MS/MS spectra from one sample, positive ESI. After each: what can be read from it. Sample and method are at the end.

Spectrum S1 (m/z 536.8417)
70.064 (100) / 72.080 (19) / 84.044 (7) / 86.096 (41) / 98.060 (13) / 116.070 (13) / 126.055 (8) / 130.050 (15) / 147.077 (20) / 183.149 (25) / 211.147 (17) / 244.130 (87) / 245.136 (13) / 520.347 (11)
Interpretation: Small ions: 130.050 C5H8NO3+, 126.055 C6H8NO2+, 116.070 C5H10NO2+, 98.060 C5H8NO+, 86.096 C5H12N+, 84.044 C4H6NO+, 72.080 C4H10N+. No confident formula. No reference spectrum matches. It comes off at 10.3 min.

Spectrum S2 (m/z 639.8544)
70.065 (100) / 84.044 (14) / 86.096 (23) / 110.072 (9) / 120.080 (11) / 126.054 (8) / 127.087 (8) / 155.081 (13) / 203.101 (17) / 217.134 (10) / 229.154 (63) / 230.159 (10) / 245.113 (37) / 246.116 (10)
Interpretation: Small ions: 155.081 C7H11N2O2+, 127.087 C6H11N2O+, 86.096 C5H12N+, 84.044 C4H6NO+, 70.065 C4H8N+. No confident formula. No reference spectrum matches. It comes off at 10.3 min.

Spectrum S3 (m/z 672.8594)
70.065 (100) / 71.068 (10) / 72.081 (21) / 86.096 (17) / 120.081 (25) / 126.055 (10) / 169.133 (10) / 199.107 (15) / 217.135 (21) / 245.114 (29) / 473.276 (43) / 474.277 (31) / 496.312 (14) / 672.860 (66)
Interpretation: Small ions: 120.081 C8H10N+, 86.096 C5H12N+, 72.081 C4H10N+, 70.065 C4H8N+. No confident formula. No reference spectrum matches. It comes off at 10.3 min.

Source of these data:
Source: Pseudomonas aeruginosa
Instrument: timsTOF Pro
Preparation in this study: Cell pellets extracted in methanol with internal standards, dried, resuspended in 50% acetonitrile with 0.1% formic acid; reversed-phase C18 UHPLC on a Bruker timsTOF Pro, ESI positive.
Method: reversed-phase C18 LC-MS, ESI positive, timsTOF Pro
Strain: isolate CH2682
Time: grown to OD600 about 2
Medium: LB medium
Material: bacterial cell pellet
Extract: methanol
Dataset: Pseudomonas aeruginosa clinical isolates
